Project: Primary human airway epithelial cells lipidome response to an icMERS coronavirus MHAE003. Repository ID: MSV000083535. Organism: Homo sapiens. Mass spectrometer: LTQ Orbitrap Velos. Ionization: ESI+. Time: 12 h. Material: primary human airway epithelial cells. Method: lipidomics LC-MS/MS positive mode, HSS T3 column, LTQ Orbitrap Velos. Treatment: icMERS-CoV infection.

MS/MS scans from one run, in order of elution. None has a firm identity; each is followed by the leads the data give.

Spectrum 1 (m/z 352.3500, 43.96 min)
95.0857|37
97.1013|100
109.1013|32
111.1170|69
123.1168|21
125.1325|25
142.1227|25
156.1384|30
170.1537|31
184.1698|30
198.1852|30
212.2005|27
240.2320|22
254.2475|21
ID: Fragments with one fitting formula: 125.1325 C9H17+, 123.1168 C9H15+, 111.1170 C8H15+, 109.1013 C8H13+, 97.1013 C7H13+, 95.0857 C7H11+.

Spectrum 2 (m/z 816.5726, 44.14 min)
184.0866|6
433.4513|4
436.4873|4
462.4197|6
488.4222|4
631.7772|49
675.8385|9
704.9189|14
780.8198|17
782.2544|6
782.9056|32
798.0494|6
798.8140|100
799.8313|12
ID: Best ion formula, uncertain: C44H83NO10P+. This scan alone may not settle the call. Some main peaks are unassigned, so the spectrum may be mixed.

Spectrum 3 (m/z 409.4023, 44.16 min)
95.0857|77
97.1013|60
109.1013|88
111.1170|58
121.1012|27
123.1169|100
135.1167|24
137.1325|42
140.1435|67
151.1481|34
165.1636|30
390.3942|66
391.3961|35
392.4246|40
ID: Ion C27H53O2+, likely [M+H]+ of C27H52O2; structure open.
Assigned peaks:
- 95.0857 = C7H11+
- 97.1013 = C7H13+
- 109.1013 = C8H13+
- 111.1170 = C8H15+
- 121.1012 = C9H13+
- 123.1169 = C9H15+
- 135.1167 = C10H15+
- 137.1325 = C10H17+
- 151.1481 = C11H19+
- 165.1636 = C12H21+
- 391.3961 = C27H51O+ (H2O lost)

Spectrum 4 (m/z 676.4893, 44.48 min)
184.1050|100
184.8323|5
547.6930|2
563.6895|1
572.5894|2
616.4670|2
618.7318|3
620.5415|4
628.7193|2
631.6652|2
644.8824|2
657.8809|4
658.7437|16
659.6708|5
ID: Ion formula C36H71NO8P+; adduct and structure open. This scan alone may not settle the call. Some main peaks are unassigned, so the spectrum may be mixed.

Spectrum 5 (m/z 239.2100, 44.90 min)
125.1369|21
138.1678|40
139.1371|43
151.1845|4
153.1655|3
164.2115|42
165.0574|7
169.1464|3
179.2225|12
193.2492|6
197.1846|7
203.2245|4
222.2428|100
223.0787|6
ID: Ion formula C14H27N2O+; adduct and structure open. This scan alone may not settle the call. Some main peaks are unassigned, so the spectrum may be mixed.

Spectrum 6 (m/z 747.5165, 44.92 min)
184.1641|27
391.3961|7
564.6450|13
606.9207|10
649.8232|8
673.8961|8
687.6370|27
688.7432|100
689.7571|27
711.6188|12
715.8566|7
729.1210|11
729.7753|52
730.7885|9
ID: Best ion formula, uncertain: C40H76O10P+. This ion alone may not settle the call. Some main peaks are unassigned, so the spectrum may be mixed.

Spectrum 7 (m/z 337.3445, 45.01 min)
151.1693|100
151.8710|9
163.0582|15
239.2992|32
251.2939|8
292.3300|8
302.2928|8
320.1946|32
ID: Ion formula C23H45O+; adduct and structure open. This scan alone may not settle the call. Some main peaks are unassigned, so the spectrum may be mixed.

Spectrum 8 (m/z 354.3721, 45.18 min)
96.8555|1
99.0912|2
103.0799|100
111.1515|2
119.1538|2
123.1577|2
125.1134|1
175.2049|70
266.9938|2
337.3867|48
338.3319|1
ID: Ion formula C23H48NO+; adduct and structure open. This scan alone may not settle the call. Some main peaks are unassigned, so the spectrum may be mixed.

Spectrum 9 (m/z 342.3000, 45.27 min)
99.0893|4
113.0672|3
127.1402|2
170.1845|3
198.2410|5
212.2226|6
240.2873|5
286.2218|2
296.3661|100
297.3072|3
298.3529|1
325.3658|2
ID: Ion formula C20H40NO3+; adduct and structure open. This scan alone may not settle the call. Some main peaks are unassigned, so the spectrum may be mixed.

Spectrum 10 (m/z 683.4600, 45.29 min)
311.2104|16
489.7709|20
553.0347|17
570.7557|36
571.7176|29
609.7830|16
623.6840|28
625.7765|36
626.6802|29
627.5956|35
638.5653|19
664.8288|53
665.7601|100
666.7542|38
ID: Best ion formula, uncertain: C40H63N2O7+. This ion alone may not settle the call. Some main peaks are unassigned, so the spectrum may be mixed.

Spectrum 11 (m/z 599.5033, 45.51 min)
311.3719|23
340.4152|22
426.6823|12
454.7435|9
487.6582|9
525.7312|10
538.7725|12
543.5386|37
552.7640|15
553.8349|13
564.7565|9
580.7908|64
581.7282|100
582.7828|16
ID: Likely inorganic or metal-containing ion.

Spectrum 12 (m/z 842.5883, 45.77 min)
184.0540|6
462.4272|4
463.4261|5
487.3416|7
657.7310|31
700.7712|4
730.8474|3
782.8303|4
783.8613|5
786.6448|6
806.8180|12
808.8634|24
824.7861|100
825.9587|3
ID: Best ion formula, uncertain: C46H85NO10P+. This scan alone may not settle the call. Some main peaks are unassigned, so the spectrum may be mixed.

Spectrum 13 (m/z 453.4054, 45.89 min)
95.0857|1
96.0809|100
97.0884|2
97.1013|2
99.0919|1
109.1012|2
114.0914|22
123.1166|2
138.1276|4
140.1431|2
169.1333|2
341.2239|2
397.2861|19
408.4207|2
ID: Tentative formulas, best first: C27H53N2O3+ 0.63. Top candidate: [M+H]+ of C27H52N2O3. Under C27H53N2O3+: peaks explained: 114.0914 C6H12NO+, 96.0809 C6H10N+.

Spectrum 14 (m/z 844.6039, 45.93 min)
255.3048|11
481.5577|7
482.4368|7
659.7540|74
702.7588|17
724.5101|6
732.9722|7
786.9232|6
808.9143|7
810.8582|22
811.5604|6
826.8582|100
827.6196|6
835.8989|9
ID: Best ion formula, uncertain: C46H87NO10P+. This scan alone may not settle the call. Some main peaks are unassigned, so the spectrum may be mixed.

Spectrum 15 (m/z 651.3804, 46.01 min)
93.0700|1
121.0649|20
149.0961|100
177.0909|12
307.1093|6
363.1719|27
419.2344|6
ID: Tentative formulas, best first: C39H56O6P+ 0.30.
